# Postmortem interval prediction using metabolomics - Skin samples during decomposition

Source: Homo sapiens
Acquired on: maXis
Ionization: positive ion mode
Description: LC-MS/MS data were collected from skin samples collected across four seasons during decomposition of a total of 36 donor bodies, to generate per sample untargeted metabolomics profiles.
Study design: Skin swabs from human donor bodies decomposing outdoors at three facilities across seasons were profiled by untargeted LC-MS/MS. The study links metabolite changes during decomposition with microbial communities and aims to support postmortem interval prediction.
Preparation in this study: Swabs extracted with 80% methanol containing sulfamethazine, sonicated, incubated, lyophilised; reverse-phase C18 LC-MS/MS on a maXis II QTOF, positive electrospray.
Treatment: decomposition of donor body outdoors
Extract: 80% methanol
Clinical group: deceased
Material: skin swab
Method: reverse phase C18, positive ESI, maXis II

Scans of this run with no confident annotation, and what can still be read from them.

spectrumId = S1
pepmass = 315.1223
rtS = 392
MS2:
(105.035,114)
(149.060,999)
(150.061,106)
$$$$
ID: [M+H]+ of C18H18O5, probably Diethylene glycol dibenzoate, O=C(OCCOCCOC(=O)c1ccccc1)c1ccccc1. This scan alone may not settle the call.
Chance of each structure for C18H18O5 [M+H]+: Diethylene glycol dibenzoate, O=C(OCCOCCOC(=O)c1ccccc1)c1ccccc1 (0.87); not listed (0.13)
Annotated peaks: 105.035 = C7H5O+ benzoyl; 149.060 = C9H9O2+ (*CCOC(=O)c1ccccc1)

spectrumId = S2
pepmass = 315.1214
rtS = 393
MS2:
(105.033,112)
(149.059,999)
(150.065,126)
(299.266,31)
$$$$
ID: [M+H]+ of C18H18O5, probably Diethylene glycol dibenzoate, O=C(OCCOCCOC(=O)c1ccccc1)c1ccccc1. This scan alone may not settle the call.
Chance of each structure for C18H18O5 [M+H]+: Diethylene glycol dibenzoate, O=C(OCCOCCOC(=O)c1ccccc1)c1ccccc1 (0.87); not listed (0.13)
Annotated peaks: 105.033 = C7H5O+ benzoyl; 149.059 = C9H9O2+ (*CCOC(=O)c1ccccc1)

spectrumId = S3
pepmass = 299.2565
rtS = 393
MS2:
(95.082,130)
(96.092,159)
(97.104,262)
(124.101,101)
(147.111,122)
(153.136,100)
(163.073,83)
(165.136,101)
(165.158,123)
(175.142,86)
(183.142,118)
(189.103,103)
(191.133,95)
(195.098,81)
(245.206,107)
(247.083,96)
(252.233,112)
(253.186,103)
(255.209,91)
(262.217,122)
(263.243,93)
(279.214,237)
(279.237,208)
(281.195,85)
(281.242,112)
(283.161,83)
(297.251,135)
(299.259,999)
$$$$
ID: Best ion formula, uncertain: C18H35O3+. This scan alone may not settle the call. Some main peaks are unassigned, so the spectrum may be mixed.

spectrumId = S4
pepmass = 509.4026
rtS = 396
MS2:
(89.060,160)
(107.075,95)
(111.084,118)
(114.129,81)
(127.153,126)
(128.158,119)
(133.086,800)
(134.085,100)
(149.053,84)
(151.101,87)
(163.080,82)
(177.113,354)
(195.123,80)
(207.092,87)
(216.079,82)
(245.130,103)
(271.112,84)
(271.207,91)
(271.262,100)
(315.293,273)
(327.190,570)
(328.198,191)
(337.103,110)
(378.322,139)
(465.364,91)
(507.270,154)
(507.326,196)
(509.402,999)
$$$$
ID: Best ion formula, uncertain: C27H57O8+. This scan alone may not settle the call.

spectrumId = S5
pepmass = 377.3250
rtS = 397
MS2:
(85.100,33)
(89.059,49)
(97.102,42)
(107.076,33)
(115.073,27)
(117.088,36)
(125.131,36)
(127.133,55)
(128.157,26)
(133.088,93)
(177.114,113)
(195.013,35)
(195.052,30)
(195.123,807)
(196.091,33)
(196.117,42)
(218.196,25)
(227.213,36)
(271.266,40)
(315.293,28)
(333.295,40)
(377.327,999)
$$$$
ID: Tentatively 2-[2-[2-(2-tridecoxyethoxy)ethoxy]ethoxy]ethanol, CCCCCCCCCCCCCOCCOCCOCCOCCO or a related isomer (C21H44O5, [M+H]+). Likely class: Organooxygen compounds.
Chance of each structure for C21H44O5 [M+H]+: 2-[2-[2-(2-tridecoxyethoxy)ethoxy]ethoxy]ethanol, CCCCCCCCCCCCCOCCOCCOCCOCCO (0.51); not listed (0.49)
Annotated peaks: 85.100 = C6H13+; 97.102 = C7H13+; 125.131 = C9H17+; 195.123 = C8H19O5+; 271.266 = C17H35O2+; 377.327 = C21H45O5+ (precursor)

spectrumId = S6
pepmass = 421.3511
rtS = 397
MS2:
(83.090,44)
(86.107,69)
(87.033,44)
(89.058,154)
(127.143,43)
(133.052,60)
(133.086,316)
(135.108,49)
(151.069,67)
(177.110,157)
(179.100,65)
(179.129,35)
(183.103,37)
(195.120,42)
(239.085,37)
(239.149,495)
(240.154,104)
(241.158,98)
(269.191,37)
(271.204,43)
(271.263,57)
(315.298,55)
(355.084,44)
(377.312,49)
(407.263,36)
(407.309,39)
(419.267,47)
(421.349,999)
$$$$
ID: Best ion formula, uncertain: C23H49O6+.
Chance of each structure for C23H48O6 [M+H]+: 2-[2-[2-[2-(2-tridecoxyethoxy)ethoxy]ethoxy]ethoxy]ethanol, CCCCCCCCCCCCCOCCOCCOCCOCCOCCO (0.08); CCCCCCCOCCOCCOCCOCCOCCOCCCCCC (0.03); not listed (0.89)
Annotated peaks: 179.129 = C8H19O4+; 183.103 = C10H15O3+; 239.149 = C10H23O6+; 271.263 = C17H35O2+; 421.349 = C23H49O6+ (precursor)

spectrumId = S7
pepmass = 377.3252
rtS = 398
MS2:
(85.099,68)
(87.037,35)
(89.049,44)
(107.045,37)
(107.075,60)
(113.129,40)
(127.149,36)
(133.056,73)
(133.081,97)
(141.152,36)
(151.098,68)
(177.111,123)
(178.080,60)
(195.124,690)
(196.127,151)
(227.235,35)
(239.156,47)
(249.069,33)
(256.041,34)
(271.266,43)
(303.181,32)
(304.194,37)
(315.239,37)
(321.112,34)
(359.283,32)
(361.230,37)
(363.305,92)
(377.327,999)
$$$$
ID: C21H45O5+; most likely C21H44O5 as [M+H]+. No structure assigned. Likely class: Organooxygen compounds.
Chance of each structure for C21H44O5 [M+H]+: 2-[2-[2-(2-tridecoxyethoxy)ethoxy]ethoxy]ethanol, CCCCCCCCCCCCCOCCOCCOCCOCCO (0.38); 2-[2-[2-(2-tridecan-6-yloxyethoxy)ethoxy]ethoxy]ethanol, CCCCCCCC(CCCCC)OCCOCCOCCOCCO (0.06); 2-[2-[2-(2-tridecan-7-yloxyethoxy)ethoxy]ethoxy]ethanol, CCCCCCC(CCCCCC)OCCOCCOCCOCCO (0.05); 2-[2-[2-(2-tridecan-5-yloxyethoxy)ethoxy]ethoxy]ethanol, CCCCCCCCC(CCCC)OCCOCCOCCOCCO (0.04); not listed (0.47)
Annotated peaks: 127.149 = C9H19+; 151.098 = C6H15O4+; 195.124 = C8H19O5+; 227.235 = C15H31O+; 271.266 = C17H35O2+; 377.327 = C21H45O5+ (precursor)

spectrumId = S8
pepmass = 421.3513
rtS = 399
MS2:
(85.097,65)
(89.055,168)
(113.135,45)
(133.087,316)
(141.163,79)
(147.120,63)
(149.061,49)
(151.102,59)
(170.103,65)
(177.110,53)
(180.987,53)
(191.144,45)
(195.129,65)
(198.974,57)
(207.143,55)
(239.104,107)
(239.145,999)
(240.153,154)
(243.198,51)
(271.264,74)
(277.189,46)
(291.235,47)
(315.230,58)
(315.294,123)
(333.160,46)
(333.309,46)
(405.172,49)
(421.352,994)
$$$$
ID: Best ion formula, uncertain: C23H49O6+. This scan alone may not settle the call. Some main peaks are unassigned, so the spectrum may be mixed.

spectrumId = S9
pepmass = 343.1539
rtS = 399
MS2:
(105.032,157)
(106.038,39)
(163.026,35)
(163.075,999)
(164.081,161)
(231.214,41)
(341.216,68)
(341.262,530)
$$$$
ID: [M+H]+ of C20H22O5; probably Di(propylene glycol) dibenzoate, CC(COCC(C)OC(=O)c1ccccc1)OC(=O)c1ccccc1 or a near isomer. This scan alone may not settle the call.
Chance of each structure for C20H22O5 [M+H]+: Di(propylene glycol) dibenzoate, CC(COCC(C)OC(=O)c1ccccc1)OC(=O)c1ccccc1 (0.40); 2-(2-benzoyloxypropoxy)propyl benzoate, CC(COC(=O)c1ccccc1)OCC(C)OC(=O)c1ccccc1 (0.09); 3-(3-benzoyloxypropoxy)propyl benzoate, O=C(OCCCOCCCOC(=O)c1ccccc1)c1ccccc1 (0.08); 2-(1-benzoyloxypropan-2-yloxy)propyl benzoate, CC(COC(=O)c1ccccc1)OC(C)COC(=O)c1ccccc1 (0.07); not listed (0.36)
Annotated peaks: 163.075 = C10H11O2+

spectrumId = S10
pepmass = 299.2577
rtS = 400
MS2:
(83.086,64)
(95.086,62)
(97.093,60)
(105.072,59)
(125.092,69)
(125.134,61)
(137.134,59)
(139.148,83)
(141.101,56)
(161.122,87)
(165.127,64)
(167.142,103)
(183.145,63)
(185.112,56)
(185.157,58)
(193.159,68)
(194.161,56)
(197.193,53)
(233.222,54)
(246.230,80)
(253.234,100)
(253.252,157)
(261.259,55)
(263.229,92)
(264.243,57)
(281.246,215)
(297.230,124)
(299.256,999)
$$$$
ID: Best ion formula, uncertain: C18H35O3+.

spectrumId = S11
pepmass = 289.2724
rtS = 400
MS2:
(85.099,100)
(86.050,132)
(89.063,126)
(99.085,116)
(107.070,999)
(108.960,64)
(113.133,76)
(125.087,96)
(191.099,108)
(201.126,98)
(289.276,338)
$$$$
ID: C17H37O3+; most likely C17H36O3 as [M+H]+. No structure assigned. This scan alone may not settle the call.
Chance of each structure for C17H36O3 [M+H]+: 2-(2-tridecoxyethoxy)ethanol, CCCCCCCCCCCCCOCCOCCO (0.15); not listed (0.85)
Annotated peaks: 107.070 = C4H11O3+; 113.133 = C8H17+; 289.276 = C17H37O3+ (precursor)

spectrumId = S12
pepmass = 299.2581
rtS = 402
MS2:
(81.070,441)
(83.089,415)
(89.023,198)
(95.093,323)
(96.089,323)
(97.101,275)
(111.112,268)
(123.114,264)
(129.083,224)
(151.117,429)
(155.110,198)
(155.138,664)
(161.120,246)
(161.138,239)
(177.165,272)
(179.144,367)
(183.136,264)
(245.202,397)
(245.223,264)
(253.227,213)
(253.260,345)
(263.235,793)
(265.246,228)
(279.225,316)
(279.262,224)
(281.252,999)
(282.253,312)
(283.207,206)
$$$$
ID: Small ions: 97.101 C7H13+, 89.023 C3H5O3+.

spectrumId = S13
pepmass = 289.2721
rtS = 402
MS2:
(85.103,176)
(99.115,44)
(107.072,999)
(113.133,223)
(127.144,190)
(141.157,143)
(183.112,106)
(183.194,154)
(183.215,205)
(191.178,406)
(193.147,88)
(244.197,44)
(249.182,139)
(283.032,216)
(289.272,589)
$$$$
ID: C17H37O3+; most likely C17H36O3 as [M+H]+. No structure assigned. This scan alone may not settle the call.
Chance of each structure for C17H36O3 [M+H]+: 2-(2-tridecoxyethoxy)ethanol, CCCCCCCCCCCCCOCCOCCO (0.15); not listed (0.85)
Annotated peaks: 107.072 = C4H11O3+; 113.133 = C8H17+; 191.178 = C14H23+ (loss of C3H14O3); 289.272 = C17H37O3+ (precursor)

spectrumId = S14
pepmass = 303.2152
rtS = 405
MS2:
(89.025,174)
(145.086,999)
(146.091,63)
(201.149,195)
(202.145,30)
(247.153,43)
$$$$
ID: [M+H]+ of C16H30O5; best candidate, uncertain: dibutyl 2-butoxybutanedioate, CCCCOC(=O)CC(OCCCC)C(=O)OCCCC.
Chance of each structure for C16H30O5 [M+H]+: dibutyl 2-butoxybutanedioate, CCCCOC(=O)CC(OCCCC)C(=O)OCCCC (0.70); bis(2-methylpropyl) 2-(2-methylpropoxy)butanedioate, CC(C)COC(=O)CC(OCC(C)C)C(=O)OCC(C)C (0.03); not listed (0.27)
Annotated peaks: 89.025 = C3H5O3+; 145.086 = C7H13O3+; 201.149 = C11H21O3+; 247.153 = C12H23O5+ (loss of C4H8)

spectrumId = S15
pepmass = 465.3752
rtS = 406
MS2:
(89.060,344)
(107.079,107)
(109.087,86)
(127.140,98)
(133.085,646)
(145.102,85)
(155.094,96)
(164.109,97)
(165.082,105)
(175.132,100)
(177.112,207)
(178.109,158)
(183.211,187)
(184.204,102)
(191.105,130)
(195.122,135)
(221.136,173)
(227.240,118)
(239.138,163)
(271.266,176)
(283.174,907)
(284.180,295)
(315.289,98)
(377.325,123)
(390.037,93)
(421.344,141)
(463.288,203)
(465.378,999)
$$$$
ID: Best ion formula, uncertain: C25H53O7+. This scan alone may not settle the call.
Chance of each structure for C25H52O7 [M+H]+: CCCCCCCCCCCCCOCCOCCOCCOCCOCCOCCO (0.21); CCCCCCCCC(CCCC)OCCOCCOCCOCCOCCOCCO (0.05); CC(C)CCCCCCCCCCOCCOCCOCCOCCOCCOCCO (0.04); CCCCCCCC(CCCCC)OCCOCCOCCOCCOCCOCCO (0.04); CCCCCCC(CCCCC)COCCOCCOCCOCCOCCOCCO (0.04); not listed (0.62)
Annotated peaks: 145.102 = C11H13+; 175.132 = C9H19O3+; 183.211 = C13H27+; 191.105 = C12H15O2+; 195.122 = C8H19O5+; 271.266 = C17H35O2+; 283.174 = C12H27O7+; 315.289 = C19H39O3+; 377.325 = C21H45O5+ (loss of C4H8O2); 465.378 = C25H53O7+ (precursor)

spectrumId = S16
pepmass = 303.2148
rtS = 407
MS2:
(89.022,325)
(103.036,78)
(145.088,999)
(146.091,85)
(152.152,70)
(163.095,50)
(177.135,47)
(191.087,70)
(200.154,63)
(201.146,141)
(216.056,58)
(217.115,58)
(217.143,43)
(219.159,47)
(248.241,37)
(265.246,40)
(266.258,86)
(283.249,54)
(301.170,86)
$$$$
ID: C16H31O5+; most likely C16H30O5 as [M+H]+. No structure assigned. This scan alone may not settle the call.
Chance of each structure for C16H30O5 [M+H]+: dibutyl 2-butoxybutanedioate, CCCCOC(=O)CC(OCCCC)C(=O)OCCCC (0.25); bis(2-methylpropyl) 2-(2-methylpropoxy)butanedioate, CC(C)COC(=O)CC(OCC(C)C)C(=O)OCC(C)C (0.06); not listed (0.69)
Annotated peaks: 89.022 = C3H5O3+; 145.088 = C7H13O3+; 163.095 = C7H15O4+; 201.146 = C11H21O3+; 217.143 = C11H21O4+ (loss of C5H10O); 219.159 = C11H23O4+ (loss of C5H8O)

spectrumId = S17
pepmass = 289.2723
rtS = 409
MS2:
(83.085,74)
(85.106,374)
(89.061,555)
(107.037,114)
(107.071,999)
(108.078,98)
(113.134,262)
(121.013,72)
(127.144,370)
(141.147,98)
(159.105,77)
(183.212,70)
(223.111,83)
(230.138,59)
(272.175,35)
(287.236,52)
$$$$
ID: C17H37O3+; most likely C17H36O3 as [M+H]+. No structure assigned. This scan alone may not settle the call.
Chance of each structure for C17H36O3 [M+H]+: 2-(2-tridecoxyethoxy)ethanol, CCCCCCCCCCCCCOCCOCCO (0.10); not listed (0.90)
Annotated peaks: 83.085 = C6H11+; 107.071 = C4H11O3+; 113.134 = C8H17+; 183.212 = C13H27+

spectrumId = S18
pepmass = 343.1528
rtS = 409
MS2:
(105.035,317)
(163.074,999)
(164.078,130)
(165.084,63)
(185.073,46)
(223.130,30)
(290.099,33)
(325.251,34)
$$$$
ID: Tentatively Di(propylene glycol) dibenzoate, CC(COCC(C)OC(=O)c1ccccc1)OC(=O)c1ccccc1 or a related isomer (C20H22O5, [M+H]+). This scan alone may not settle the call.
Chance of each structure for C20H22O5 [M+H]+: Di(propylene glycol) dibenzoate, CC(COCC(C)OC(=O)c1ccccc1)OC(=O)c1ccccc1 (0.44); 2-(2-benzoyloxypropoxy)propyl benzoate, CC(COC(=O)c1ccccc1)OCC(C)OC(=O)c1ccccc1 (0.07); 3-(3-benzoyloxypropoxy)propyl benzoate, O=C(OCCCOCCCOC(=O)c1ccccc1)c1ccccc1 (0.06); not listed (0.43)
Annotated peaks: 163.074 = C10H11O2+

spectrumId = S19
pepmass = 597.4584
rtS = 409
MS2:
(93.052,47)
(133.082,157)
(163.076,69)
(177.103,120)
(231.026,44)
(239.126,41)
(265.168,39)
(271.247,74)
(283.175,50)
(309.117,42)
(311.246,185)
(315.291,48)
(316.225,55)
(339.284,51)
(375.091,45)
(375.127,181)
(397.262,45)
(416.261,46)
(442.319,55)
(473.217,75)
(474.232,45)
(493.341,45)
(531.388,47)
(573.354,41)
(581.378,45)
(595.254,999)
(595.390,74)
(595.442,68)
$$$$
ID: Best ion formula, uncertain: C31H65O10+. This scan alone may not settle the call. Some main peaks are unassigned, so the spectrum may be mixed.
